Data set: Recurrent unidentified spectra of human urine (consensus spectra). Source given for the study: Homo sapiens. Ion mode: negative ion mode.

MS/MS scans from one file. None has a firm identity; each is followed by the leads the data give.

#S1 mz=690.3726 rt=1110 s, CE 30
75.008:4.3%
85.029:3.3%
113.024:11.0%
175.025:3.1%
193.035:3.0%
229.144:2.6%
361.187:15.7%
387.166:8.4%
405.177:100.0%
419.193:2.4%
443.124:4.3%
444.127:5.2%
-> Formula candidates: C33H56NO14- (95% of fragment height). If C33H56NO14-: fragment formulas: 405.177 C18H29O10-, 387.166 C18H27O9-, 361.187 C17H29O8-, 113.024 C5H5O3-, 75.008 C2H3O3-. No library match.

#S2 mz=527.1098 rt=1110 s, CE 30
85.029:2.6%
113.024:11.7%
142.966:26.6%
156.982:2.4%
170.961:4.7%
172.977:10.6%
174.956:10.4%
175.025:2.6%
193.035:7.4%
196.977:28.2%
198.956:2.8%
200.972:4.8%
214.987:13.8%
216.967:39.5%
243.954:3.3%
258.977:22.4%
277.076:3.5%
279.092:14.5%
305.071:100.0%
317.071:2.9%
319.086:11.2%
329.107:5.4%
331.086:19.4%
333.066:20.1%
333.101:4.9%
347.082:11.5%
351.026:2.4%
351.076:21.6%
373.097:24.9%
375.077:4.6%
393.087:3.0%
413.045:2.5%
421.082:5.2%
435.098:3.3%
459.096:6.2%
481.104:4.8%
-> Precursor loses C6H8O6 to 351.076. By mass alone: 113.024 C5H5O3-. Formula candidates: C19H27O15S- (100% of fragment height). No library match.

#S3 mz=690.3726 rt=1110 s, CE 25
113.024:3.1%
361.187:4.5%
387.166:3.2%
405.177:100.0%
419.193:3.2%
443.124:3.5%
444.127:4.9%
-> Formula candidates: C33H56NO14- (92% of fragment height). If C33H56NO14-: peaks explained: 405.177 C18H29O10-, 361.187 C17H29O8-. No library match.

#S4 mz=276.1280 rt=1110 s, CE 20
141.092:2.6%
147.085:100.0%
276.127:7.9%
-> Ion C12H22NO4S-, likely [M-H]- of C12H23NO4S; structure open. Likely class: Carboxylic acids and derivatives.
Annotated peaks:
276.127 = precursor
147.085 = C7H15OS-
Chance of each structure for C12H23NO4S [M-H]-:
CC(=O)NC(CSCCCCCCCO)C(=O)O (in silico): 0.10
CCCCCC(O)CSCC(NC(C)=O)C(=O)O (in silico): 0.06
something else: 0.84

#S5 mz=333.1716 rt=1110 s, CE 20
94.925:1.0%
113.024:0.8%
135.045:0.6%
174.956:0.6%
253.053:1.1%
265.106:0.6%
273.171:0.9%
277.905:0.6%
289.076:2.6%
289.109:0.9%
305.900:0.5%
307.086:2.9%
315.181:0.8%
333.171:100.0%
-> The ion is C19H25O5-. This scan alone may not settle the call.

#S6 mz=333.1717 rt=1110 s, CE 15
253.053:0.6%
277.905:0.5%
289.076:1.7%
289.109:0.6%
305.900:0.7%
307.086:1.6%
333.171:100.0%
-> The ion is C19H25O5-. This scan alone may not settle the call.

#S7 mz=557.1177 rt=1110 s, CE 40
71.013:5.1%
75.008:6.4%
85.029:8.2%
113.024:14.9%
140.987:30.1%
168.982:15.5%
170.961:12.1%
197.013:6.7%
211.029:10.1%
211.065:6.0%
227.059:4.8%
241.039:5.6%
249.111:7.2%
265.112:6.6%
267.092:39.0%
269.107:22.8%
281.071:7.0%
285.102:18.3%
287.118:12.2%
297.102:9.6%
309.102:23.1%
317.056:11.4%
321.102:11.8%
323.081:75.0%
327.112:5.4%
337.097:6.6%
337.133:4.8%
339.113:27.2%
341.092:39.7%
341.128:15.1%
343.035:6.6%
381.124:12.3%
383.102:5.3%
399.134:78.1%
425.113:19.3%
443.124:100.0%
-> By mass alone: 113.024 C5H5O3-, 75.008 C2H3O3-, 71.013 C3H3O2-. Formula: undetermined. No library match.

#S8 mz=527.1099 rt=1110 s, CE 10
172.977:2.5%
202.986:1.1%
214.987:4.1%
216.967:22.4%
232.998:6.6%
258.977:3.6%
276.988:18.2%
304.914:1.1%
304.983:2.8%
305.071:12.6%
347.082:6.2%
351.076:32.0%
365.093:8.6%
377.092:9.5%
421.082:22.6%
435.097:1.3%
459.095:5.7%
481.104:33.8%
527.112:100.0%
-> Precursor loses CH2O2 to 481.104, C6H8O6 to 351.076. Formula candidates: C19H27O15S- (98% of fragment height). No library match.

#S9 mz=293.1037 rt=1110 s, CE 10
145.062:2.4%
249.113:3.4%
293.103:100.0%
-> Ion C15H17O6-, likely [M-H]- of C15H18O6; structure open. This scan alone may not settle the call.
Annotated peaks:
293.103 = precursor
249.113 = C14H17O4- (loss of CO2)

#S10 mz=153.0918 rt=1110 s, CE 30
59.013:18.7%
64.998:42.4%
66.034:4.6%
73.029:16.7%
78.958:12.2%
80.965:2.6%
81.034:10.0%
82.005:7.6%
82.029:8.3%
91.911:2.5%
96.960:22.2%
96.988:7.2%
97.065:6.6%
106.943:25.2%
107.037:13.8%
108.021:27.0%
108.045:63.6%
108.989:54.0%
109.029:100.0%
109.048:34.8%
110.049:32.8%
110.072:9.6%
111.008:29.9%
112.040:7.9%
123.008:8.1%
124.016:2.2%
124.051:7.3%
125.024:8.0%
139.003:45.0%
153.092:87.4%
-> Ion C9H13O2-, likely [M-H]- of C9H14O2; structure open.

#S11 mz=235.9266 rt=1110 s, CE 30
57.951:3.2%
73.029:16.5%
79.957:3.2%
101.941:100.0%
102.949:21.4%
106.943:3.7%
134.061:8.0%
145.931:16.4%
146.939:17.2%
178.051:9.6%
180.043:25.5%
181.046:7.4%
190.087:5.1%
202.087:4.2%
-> Likely inorganic or metal-containing ion.

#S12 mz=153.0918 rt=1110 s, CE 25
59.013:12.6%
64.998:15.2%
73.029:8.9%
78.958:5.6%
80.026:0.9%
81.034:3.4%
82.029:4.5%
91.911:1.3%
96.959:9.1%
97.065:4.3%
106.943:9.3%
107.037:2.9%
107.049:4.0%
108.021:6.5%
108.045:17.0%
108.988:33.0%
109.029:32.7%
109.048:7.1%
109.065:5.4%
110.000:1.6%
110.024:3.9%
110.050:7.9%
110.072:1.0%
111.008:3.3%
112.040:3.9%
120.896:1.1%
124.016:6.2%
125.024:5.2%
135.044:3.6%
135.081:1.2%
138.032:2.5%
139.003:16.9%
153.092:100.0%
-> Ion C9H13O2-, likely [M-H]- of C9H14O2; structure open.

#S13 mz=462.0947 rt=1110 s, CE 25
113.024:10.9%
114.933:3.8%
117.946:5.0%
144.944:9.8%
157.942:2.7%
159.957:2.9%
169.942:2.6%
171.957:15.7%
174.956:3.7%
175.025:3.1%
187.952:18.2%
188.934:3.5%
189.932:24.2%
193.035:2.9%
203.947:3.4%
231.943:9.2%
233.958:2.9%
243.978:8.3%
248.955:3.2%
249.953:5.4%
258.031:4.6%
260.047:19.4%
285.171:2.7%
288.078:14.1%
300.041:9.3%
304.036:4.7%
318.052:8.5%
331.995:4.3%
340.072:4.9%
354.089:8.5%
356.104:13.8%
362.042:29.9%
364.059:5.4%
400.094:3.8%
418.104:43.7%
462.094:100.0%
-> Precursor loses CO2 to 418.104, C6H10O5 to 300.041. By mass alone: 113.024 C5H5O3-. Often a marker: 113.024 (hexuronic acid or hexose fragment); isomers are possible. Formula: undetermined. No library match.

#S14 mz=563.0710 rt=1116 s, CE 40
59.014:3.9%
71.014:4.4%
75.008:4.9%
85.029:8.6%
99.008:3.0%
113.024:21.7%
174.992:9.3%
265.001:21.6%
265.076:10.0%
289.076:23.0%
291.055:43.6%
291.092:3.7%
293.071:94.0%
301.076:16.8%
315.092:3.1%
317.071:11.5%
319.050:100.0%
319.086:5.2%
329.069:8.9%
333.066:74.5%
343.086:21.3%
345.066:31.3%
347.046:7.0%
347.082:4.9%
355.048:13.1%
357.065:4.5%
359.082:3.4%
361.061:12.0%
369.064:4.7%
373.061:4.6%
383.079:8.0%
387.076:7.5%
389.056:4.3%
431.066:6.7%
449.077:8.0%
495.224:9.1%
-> By mass alone: 113.024 C5H5O3-, 85.029 C4H5O2-. Often a marker: 113.024 (hexuronic acid or hexose fragment); isomers are possible. Formula: undetermined. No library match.

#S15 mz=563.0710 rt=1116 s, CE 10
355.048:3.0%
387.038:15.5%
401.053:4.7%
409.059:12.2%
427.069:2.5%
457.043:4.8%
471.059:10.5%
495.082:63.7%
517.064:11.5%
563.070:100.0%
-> Precursor loses CH2O2 to 517.064, C6H8O6 to 387.038. Formula candidates: C21H23O16S- (97% of fragment height). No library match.

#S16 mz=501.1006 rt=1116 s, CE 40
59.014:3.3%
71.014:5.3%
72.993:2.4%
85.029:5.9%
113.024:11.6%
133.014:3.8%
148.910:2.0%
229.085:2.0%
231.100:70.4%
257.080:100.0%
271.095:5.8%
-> By mass alone: 113.024 C5H5O3-, 85.029 C4H5O2-, 71.014 C3H3O2-. Formula: undetermined. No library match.
